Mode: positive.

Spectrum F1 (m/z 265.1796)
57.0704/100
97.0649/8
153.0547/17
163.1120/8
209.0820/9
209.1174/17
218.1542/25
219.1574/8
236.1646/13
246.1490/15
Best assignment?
Ion C16H25O3+, likely [M+H]+ of C16H24O3; structure open. (p = 0.74). Elutes at 3.5 min.
Peaks:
- m/z 57.0704 C4H9+
- m/z 97.0649 C6H9O+ (loss of C10H16O2)
- m/z 153.0547 C8H9O3+ (loss of C8H16)
- m/z 163.1120 C11H15O+ (loss of C5H10O2)
- m/z 209.1174 C12H17O3+ (loss of C4H8)

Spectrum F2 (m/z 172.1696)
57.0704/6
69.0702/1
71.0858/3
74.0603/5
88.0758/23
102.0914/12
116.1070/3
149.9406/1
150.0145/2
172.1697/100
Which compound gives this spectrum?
[M+H]+ of C10H21NO, probably Decanamide, CCCCCCCCCC(N)=O. (p = 0.73). Elutes at 3.6 min.
Structure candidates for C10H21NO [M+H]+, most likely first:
- Decanamide, CCCCCCCCCC(N)=O: 73%
- other: 27%
Peaks:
- m/z 57.0704 C4H9+ (piece *CCCC)
- m/z 69.0702 C5H9+ (loss of C5H13NO)
- m/z 71.0858 C5H11+ (piece *CCCCC)
- m/z 74.0603 C3H8NO+ (loss of C7H14)
- m/z 88.0758 C4H10NO+ (piece *CCCC(N)=O)
- m/z 102.0914 C5H12NO+ (piece *CCCCC(N)=O)
- m/z 116.1070 C6H14NO+ (piece *CCCCCC(N)=O)
- m/z 172.1697 C10H22NO+ (precursor)

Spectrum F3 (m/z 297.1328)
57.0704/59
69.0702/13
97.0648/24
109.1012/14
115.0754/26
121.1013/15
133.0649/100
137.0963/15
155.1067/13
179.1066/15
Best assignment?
Ion formula probably C15H21O6+. (p = 0.85). Elutes at 3.7 min.
Peaks:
- m/z 57.0704 C4H9+
- m/z 69.0702 C5H9+
- m/z 97.0648 C6H9O+
- m/z 109.1012 C8H13+ (loss of C7H8O6)
- m/z 115.0754 C6H11O2+ (loss of C9H10O4)
- m/z 121.1013 C9H13+ (loss of C6H8O6)
- m/z 133.0649 C9H9O+ (loss of C6H12O5)
- m/z 137.0963 C9H13O+ (loss of C6H8O5)
- m/z 155.1067 C9H15O2+ (loss of C6H6O4)
- m/z 179.1066 C11H15O2+ (loss of C4H6O4)

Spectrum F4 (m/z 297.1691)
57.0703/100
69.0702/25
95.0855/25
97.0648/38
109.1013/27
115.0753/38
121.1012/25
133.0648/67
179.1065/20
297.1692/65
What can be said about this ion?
Ion formula probably C16H25O5+. (p = 0.57). Elutes at 3.7 min.
Peaks:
- m/z 57.0703 C4H9+
- m/z 69.0702 C5H9+
- m/z 95.0855 C7H11+
- m/z 97.0648 C6H9O+
- m/z 109.1013 C8H13+ (loss of C8H12O5)
- m/z 115.0753 C6H11O2+ (loss of C10H14O3)
- m/z 121.1012 C9H13+ (loss of C7H12O5)
- m/z 133.0648 C9H9O+ (loss of C7H16O4)
- m/z 179.1065 C11H15O2+ (loss of C5H10O3)
- m/z 297.1692 C16H25O5+ (precursor)

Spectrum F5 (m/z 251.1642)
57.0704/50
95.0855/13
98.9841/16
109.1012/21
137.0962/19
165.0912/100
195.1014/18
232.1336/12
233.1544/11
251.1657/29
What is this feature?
Ion C15H23O3+, likely [M+H]+ of C15H22O3; structure open. (p = 0.83). Elutes at 3.7 min.
Peaks:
- m/z 57.0704 C4H9+ (loss of C11H14O3)
- m/z 95.0855 C7H11+ (loss of C8H12O3)
- m/z 109.1012 C8H13+ (loss of C7H10O3)
- m/z 137.0962 C9H13O+ (loss of C6H10O2)
- m/z 165.0912 C10H13O2+ (loss of C5H10O)
- m/z 195.1014 C11H15O3+ (loss of C4H8)
- m/z 233.1544 C15H21O2+ (loss of H2O)
- m/z 251.1657 C15H23O3+ (precursor)

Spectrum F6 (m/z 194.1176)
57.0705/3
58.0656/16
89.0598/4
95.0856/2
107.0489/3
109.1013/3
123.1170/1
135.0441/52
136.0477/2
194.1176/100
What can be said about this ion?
Ion C11H16NO2+, likely [M]+ of C11H16NO2; structure open. (p = 0.86). Elutes at 3.7 min.
Structure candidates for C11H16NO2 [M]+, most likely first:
- (4-carboxyphenyl)methyl-trimethylazanium, C[N+](C)(C)Cc1ccc(C(=O)O)cc1: 57%
- (3-carboxyphenyl)methyl-trimethylazanium, C[N+](C)(C)Cc1cccc(C(=O)O)c1: 6%
- other: 37%
Peaks:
- m/z 57.0705 C4H9+ (loss of C7H7NO2)
- m/z 58.0656 C3H8N+ (loss of C8H8O2)
- m/z 107.0489 C7H7O+ (loss of C4H9NO)
- m/z 109.1013 C8H13+ (loss of C3H3NO2)
- m/z 135.0441 C8H7O2+ (loss of C3H9N)
- m/z 194.1176 C11H16NO2+ (precursor)

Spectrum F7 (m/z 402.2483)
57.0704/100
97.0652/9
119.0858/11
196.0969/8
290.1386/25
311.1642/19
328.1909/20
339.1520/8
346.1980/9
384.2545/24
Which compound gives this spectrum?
Ion formula probably C20H36NO7+. This spectrum alone may not be enough to confirm it. (p = 0.66). Elutes at 3.9 min.
Peaks:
- m/z 57.0704 C4H9+
- m/z 97.0652 C6H9O+
- m/z 119.0858 C9H11+
- m/z 196.0969 C10H14NO3+

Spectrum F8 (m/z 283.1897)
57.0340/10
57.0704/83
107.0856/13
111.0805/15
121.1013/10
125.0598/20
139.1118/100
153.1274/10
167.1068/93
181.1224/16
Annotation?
Ion C16H27O4+, likely [M+H]+ of C16H26O4; structure open. (p = 0.85). Elutes at 3.9 min.
Peaks:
- m/z 57.0340 C3H5O+
- m/z 57.0704 C4H9+
- m/z 107.0856 C8H11+ (loss of C8H16O4)
- m/z 111.0805 C7H11O+ (loss of C9H16O3)
- m/z 121.1013 C9H13+ (loss of C7H14O4)
- m/z 125.0598 C7H9O2+ (loss of C9H18O2)
- m/z 139.1118 C9H15O+ (loss of C7H12O3)
- m/z 153.1274 C10H17O+ (loss of C6H10O3)
- m/z 167.1068 C10H15O2+ (loss of C6H12O2)
- m/z 181.1224 C11H17O2+ (loss of C5H10O2)

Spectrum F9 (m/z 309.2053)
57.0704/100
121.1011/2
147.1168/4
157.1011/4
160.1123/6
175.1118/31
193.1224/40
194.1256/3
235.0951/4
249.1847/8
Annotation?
Ion C18H29O4+, likely [M+H]+ of C18H28O4; structure open. (p = 0.79). Elutes at 4.1 min.
Peaks:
- m/z 57.0704 C4H9+
- m/z 147.1168 C11H15+ (loss of C7H14O4)
- m/z 175.1118 C12H15O+ (loss of C6H14O3)
- m/z 193.1224 C12H17O2+ (loss of C6H12O2)
- m/z 249.1847 C16H25O2+ (loss of C2H4O2)

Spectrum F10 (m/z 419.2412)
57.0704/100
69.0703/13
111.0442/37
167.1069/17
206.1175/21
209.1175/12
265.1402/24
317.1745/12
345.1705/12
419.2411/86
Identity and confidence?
Ion C22H36NaO6+, likely [M+Na]+ of C22H36O6; structure open. This ion alone may not settle the call. (p = 0.80). Elutes at 4.2 min.
Peaks:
- m/z 57.0704 C4H9+
- m/z 69.0703 C5H9+
- m/z 111.0442 C6H7O2+
- m/z 167.1069 C10H15O2+
- m/z 209.1175 C12H17O3+
- m/z 265.1402 C13H22NaO4+ (loss of C9H14O2)
- m/z 419.2411 C22H36NaO6+ (precursor)

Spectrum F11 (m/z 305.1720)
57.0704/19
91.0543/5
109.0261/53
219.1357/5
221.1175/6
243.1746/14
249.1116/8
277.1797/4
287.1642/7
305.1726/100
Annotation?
Ion formula probably C16H26NaO4+. (p = 0.67). Elutes at 4.2 min.
Peaks:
- m/z 57.0704 C4H9+
- m/z 91.0543 C7H7+
- m/z 109.0261 C4H6NaO2+ (loss of C12H20O2)
- m/z 219.1357 C12H20NaO2+ (loss of C4H6O2)
- m/z 221.1175 C13H17O3+ (loss of C3H9NaO)
- m/z 305.1726 C16H26NaO4+ (precursor)

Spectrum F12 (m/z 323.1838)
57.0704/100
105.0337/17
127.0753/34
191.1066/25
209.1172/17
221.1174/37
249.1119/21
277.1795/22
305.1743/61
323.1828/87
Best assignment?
Precursor loses H2O to 305.1743, CH2O2 to 277.1795. Candidate ion formulas, none certain: C18H27O5+ 0.90. If C18H27O5+: assigned ions: 305.1743 C18H25O4+, 277.1795 C17H25O3+, 249.1119 C14H17O4+, 221.1174 C13H17O3+, 209.1172 C12H17O3+, 191.1066 C12H15O2+, 127.0753 C7H11O2+, 105.0337 C7H5O+, 57.0704 C4H9+. Elutes at 4.3 min.

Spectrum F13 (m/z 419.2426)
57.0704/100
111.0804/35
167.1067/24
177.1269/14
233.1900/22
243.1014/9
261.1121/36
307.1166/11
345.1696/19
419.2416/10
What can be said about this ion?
Ion formula probably C24H35O6+. (p = 0.84). Elutes at 4.3 min.
Peaks:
- m/z 57.0704 C4H9+
- m/z 111.0804 C7H11O+
- m/z 167.1067 C10H15O2+
- m/z 177.1269 C12H17O+
- m/z 233.1900 C16H25O+ (loss of C8H10O5)
- m/z 243.1014 C15H15O3+ (loss of C9H20O3)
- m/z 261.1121 C15H17O4+ (loss of C9H18O2)
- m/z 307.1166 C16H19O6+ (loss of C8H16)
- m/z 345.1696 C20H25O5+ (loss of C4H10O)
- m/z 419.2416 C24H35O6+ (precursor)

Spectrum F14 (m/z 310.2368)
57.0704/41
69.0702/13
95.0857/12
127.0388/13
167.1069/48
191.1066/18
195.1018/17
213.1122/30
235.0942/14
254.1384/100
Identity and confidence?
Ion formula probably C18H32NO3+. (p = 0.54). Elutes at 4.3 min.
Peaks:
- m/z 57.0704 C4H9+
- m/z 69.0702 C5H9+
- m/z 95.0857 C7H11+
- m/z 127.0388 C6H7O3+ (loss of C12H25N)
- m/z 167.1069 C10H15O2+ (loss of C8H17NO)
- m/z 195.1018 C11H15O3+ (loss of C7H17N)

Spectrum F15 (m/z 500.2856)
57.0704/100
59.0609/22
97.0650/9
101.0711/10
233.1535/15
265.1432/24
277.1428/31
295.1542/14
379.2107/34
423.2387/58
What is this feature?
Low-mass fragments fit 101.0711 C4H9N2O+, 59.0609 C2H7N2+, 57.0704 C4H9+. Elutes at 4.4 min.

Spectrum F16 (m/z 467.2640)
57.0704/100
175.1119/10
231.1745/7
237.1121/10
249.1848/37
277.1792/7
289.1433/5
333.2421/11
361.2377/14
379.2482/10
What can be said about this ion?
Ion formula probably C25H39O8+. A better scan would help confirm this. (p = 0.68). Elutes at 4.4 min.
Peaks:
- m/z 57.0704 C4H9+
- m/z 175.1119 C12H15O+
- m/z 231.1745 C16H23O+
- m/z 237.1121 C13H17O4+
- m/z 249.1848 C16H25O2+
- m/z 277.1792 C17H25O3+ (loss of C8H14O5)
- m/z 289.1433 C17H21O4+ (loss of C8H18O4)
- m/z 333.2421 C21H33O3+ (loss of C4H6O5)
- m/z 361.2377 C22H33O4+ (loss of C3H6O4)
- m/z 379.2482 C22H35O5+ (loss of C3H4O3)

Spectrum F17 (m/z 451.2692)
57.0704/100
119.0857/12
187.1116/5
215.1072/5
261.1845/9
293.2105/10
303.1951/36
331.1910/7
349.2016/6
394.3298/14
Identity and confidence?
Ion formula probably C25H39O7+. (p = 0.84). Elutes at 4.5 min.
Peaks:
- m/z 57.0704 C4H9+
- m/z 119.0857 C9H11+
- m/z 187.1116 C13H15O+
- m/z 215.1072 C14H15O2+
- m/z 261.1845 C17H25O2+ (loss of C8H14O5)
- m/z 293.2105 C18H29O3+ (loss of C7H10O4)
- m/z 303.1951 C19H27O3+ (loss of C6H12O4)
- m/z 331.1910 C20H27O4+ (loss of C5H12O3)
- m/z 349.2016 C20H29O5+ (loss of C5H10O2)

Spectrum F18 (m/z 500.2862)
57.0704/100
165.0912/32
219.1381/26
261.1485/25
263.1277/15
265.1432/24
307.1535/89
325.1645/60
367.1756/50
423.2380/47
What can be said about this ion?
Ion formula probably C25H42NO9+. (p = 0.53). Elutes at 4.6 min.
Peaks:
- m/z 57.0704 C4H9+
- m/z 165.0912 C10H13O2+
- m/z 219.1381 C14H19O2+
- m/z 261.1485 C16H21O3+
- m/z 263.1277 C15H19O4+
- m/z 265.1432 C15H21O4+
- m/z 307.1535 C17H23O5+ (loss of C8H19NO4)
- m/z 325.1645 C17H25O6+ (loss of C8H17NO3)
- m/z 367.1756 C19H27O7+ (loss of C6H15NO2)
- m/z 423.2380 C23H35O7+ (loss of C2H7NO2)

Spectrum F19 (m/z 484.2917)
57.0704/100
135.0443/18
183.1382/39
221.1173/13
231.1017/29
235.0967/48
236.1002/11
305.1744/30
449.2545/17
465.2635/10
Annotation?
Precursor loses H2O + NH3 to 449.2545. Low-mass fragments fit 57.0704 C4H9+. Elutes at 4.7 min.

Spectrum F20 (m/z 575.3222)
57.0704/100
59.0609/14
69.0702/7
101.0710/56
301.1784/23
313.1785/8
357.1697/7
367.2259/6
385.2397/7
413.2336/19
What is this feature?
Low-mass fragments fit 101.0710 C4H9N2O+, 69.0702 C5H9+, 59.0609 C2H7N2+, 57.0704 C4H9+. Elutes at 4.7 min.

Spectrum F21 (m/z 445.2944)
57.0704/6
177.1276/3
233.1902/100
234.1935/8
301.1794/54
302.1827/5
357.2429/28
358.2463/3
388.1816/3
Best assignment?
Ion formula probably C27H41O5+. A better scan would help confirm this. (p = 0.67). Elutes at 4.9 min.
Structure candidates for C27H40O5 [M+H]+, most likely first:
- CC(C)CC=CC(C)C1CCC2C(=CC(=O)OC3(C)CCC(O)CC3=O)C(=O)CCC21C: 24%
- other: 76%
Peaks:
- m/z 57.0704 C4H9+
- m/z 233.1902 C16H25O+
- m/z 301.1794 C19H25O3+ (loss of C8H16O2)
- m/z 357.2429 C23H33O3+ (loss of C4H8O2)

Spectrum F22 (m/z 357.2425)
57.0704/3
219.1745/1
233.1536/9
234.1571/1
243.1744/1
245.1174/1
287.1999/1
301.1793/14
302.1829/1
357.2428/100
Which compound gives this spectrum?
Ion C23H33O3+, likely [M+H]+ of C23H32O3; structure open. (p = 0.87). Elutes at 4.9 min.
Peaks:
- m/z 57.0704 C4H9+
- m/z 219.1745 C15H23O+ (loss of C8H10O2)
- m/z 233.1536 C15H21O2+ (loss of C8H12O)
- m/z 243.1744 C17H23O+ (loss of C6H10O2)
- m/z 245.1174 C15H17O3+ (loss of C8H16)
- m/z 287.1999 C19H27O2+ (loss of C4H6O)
- m/z 301.1793 C19H25O3+ (loss of C4H8)
- m/z 357.2428 C23H33O3+ (precursor)

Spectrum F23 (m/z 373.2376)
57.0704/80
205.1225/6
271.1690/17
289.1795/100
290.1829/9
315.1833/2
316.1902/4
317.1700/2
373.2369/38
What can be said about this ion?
Ion formula probably C23H33O4+. (p = 0.60). Elutes at 5.0 min.
Structure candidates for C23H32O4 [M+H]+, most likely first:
- CC(C)(C)C(=O)Oc1cc(O)cc2c1C1CCC3(C)C(O)CCC3C1CC2: 6%
- CC(C)(C)C(=O)Oc1ccc2c(c1)CCC1C2CCC2(C)C(O)C(O)CC12: 5%
- other: 89%
Peaks:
- m/z 57.0704 C4H9+
- m/z 205.1225 C13H17O2+ (loss of C10H16O2)
- m/z 271.1690 C18H23O2+ (loss of C5H10O2)
- m/z 289.1795 C18H25O3+ (loss of C5H8O)
- m/z 373.2369 C23H33O4+ (precursor)

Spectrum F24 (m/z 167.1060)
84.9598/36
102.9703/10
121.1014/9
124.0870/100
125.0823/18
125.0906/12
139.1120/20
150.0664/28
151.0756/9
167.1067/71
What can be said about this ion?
Ion C10H15O2+, likely [M+H]+ of C10H14O2; structure open. Elutes at 5.0 min.

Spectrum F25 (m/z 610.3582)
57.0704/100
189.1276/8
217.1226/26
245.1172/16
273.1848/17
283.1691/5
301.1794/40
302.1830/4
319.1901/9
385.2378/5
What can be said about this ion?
Ion formula probably C32H52NO10+. This ion alone may not settle the call. (p = 0.85). Elutes at 5.0 min.
Peaks:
- m/z 57.0704 C4H9+
- m/z 189.1276 C13H17O+
- m/z 217.1226 C14H17O2+
- m/z 245.1172 C15H17O3+
- m/z 273.1848 C18H25O2+
- m/z 283.1691 C19H23O2+
- m/z 301.1794 C19H25O3+
- m/z 319.1901 C19H27O4+
- m/z 385.2378 C24H33O4+

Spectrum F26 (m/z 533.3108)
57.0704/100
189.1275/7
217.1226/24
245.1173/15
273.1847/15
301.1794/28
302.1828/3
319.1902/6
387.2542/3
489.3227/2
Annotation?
Ion formula probably C30H45O8+. (p = 0.69). Elutes at 5.0 min.
Peaks:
- m/z 57.0704 C4H9+
- m/z 189.1275 C13H17O+
- m/z 217.1226 C14H17O2+
- m/z 245.1173 C15H17O3+
- m/z 273.1847 C18H25O2+
- m/z 301.1794 C19H25O3+
- m/z 319.1902 C19H27O4+

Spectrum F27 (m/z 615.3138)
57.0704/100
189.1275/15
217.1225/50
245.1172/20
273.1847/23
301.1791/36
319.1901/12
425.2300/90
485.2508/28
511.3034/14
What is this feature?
Ion C32H48NaO10+, likely [M+Na]+ of C32H48O10; structure open. (p = 0.82). Elutes at 5.0 min.
Peaks:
- m/z 57.0704 C4H9+
- m/z 189.1275 C13H17O+
- m/z 217.1225 C14H17O2+
- m/z 245.1172 C15H17O3+
- m/z 273.1847 C18H25O2+
- m/z 485.2508 C26H38NaO7+ (loss of C6H10O3)

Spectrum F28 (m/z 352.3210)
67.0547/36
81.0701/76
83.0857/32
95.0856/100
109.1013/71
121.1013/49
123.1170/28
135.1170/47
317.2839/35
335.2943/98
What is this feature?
A weak lead: FA 22:3, C22H38O2, [M+NH4]+. (p = 0.53). Elutes at 5.0 min.
Peaks:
- m/z 67.0547 C5H7+
- m/z 81.0701 C6H9+
- m/z 83.0857 C6H11+
- m/z 95.0856 C7H11+
- m/z 109.1013 C8H13+
- m/z 121.1013 C9H13+
- m/z 123.1170 C9H15+
- m/z 135.1170 C10H15+
- m/z 317.2839 C22H37O+ (loss of H2O + NH3)
- m/z 335.2943 C22H39O2+ (loss of NH3)

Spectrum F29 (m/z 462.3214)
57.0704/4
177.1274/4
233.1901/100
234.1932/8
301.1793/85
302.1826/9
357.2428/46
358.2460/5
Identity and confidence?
Ion formula probably C27H44NO5+. (p = 0.61). Elutes at 5.0 min.
Peaks:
- m/z 57.0704 C4H9+
- m/z 177.1274 C12H17O+
- m/z 233.1901 C16H25O+
- m/z 301.1793 C19H25O3+ (loss of C8H19NO2)
- m/z 357.2428 C23H33O3+ (loss of C4H11NO2)

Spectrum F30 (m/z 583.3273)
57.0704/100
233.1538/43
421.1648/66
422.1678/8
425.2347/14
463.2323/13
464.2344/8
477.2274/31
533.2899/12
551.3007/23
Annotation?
Precursor loses CH4O to 551.3007. Low-mass fragments fit 57.0704 C4H9+. Elutes at 5.0 min.

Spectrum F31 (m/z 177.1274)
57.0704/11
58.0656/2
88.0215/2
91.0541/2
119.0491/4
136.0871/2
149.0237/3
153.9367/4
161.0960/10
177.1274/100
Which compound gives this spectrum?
Ion C12H17O+, likely [M+H]+ of C12H16O; structure open. (p = 0.90). Elutes at 5.2 min.
Structure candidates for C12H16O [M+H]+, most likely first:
- 1-(4-tert-butylphenyl)ethanone, CC(=O)c1ccc(C(C)(C)C)cc1: 46%
- 1-(4-butylphenyl)ethanone, CCCCc1ccc(C(C)=O)cc1: 4%
- other: 50%
Peaks:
- m/z 57.0704 C4H9+ (loss of C8H8O)
- m/z 91.0541 C7H7+ (loss of C5H10O)
- m/z 119.0491 C8H7O+ (loss of C4H10)
- m/z 161.0960 C11H13O+ (loss of CH4)
- m/z 177.1274 C12H17O+ (precursor)

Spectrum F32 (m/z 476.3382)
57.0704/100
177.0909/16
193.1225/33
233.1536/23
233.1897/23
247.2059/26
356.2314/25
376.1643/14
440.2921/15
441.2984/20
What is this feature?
Ion formula probably C28H46NO5+. A better scan would help confirm this. (p = 0.79). Elutes at 5.2 min.
Peaks:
- m/z 57.0704 C4H9+
- m/z 177.0909 C11H13O2+
- m/z 193.1225 C12H17O2+
- m/z 233.1536 C15H21O2+
- m/z 233.1897 C16H25O+
- m/z 247.2059 C17H27O+
- m/z 440.2921 C28H40O4+•
- m/z 441.2984 C28H41O4+ (loss of H2O + NH3)

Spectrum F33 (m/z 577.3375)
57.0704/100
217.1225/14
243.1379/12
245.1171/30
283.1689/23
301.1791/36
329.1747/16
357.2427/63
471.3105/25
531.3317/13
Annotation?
Ion formula probably C32H49O9+. (p = 0.57). Elutes at 5.2 min.
Structure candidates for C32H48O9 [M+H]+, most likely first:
- C=C1C(OC(=O)C=C(C)CC)C(OC(=O)C(C)CC)C(C2(C)CO2)C2C(C(C)OC)C(=O)C(OC(=O)C(C)CC)C12: 20%
- other: 80%
Peaks:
- m/z 57.0704 C4H9+
- m/z 217.1225 C14H17O2+
- m/z 243.1379 C16H19O2+
- m/z 245.1171 C15H17O3+
- m/z 283.1689 C19H23O2+
- m/z 301.1791 C19H25O3+
- m/z 329.1747 C20H25O4+
- m/z 357.2427 C23H33O3+
- m/z 471.3105 C29H43O5+ (loss of C3H6O4)
- m/z 531.3317 C31H47O7+ (loss of CH2O2)

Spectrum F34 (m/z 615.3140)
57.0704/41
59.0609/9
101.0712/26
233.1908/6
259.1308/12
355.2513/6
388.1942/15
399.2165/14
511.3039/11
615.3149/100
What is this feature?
Ion C32H48NaO10+, likely [M+Na]+ of C32H48O10; structure open. This ion alone may not settle the call. (p = 0.72). Elutes at 5.3 min.
Peaks:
- m/z 57.0704 C4H9+
- m/z 233.1908 C16H25O+
- m/z 259.1308 C14H20NaO3+
- m/z 615.3149 C32H48NaO10+ (precursor)

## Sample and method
Source given for the study: environmental samples
MS platform: Q Exactive
Preparation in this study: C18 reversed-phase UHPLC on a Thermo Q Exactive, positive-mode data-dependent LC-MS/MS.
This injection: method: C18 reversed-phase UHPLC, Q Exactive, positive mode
Data set: EMP 500 Metabolomics
Tags: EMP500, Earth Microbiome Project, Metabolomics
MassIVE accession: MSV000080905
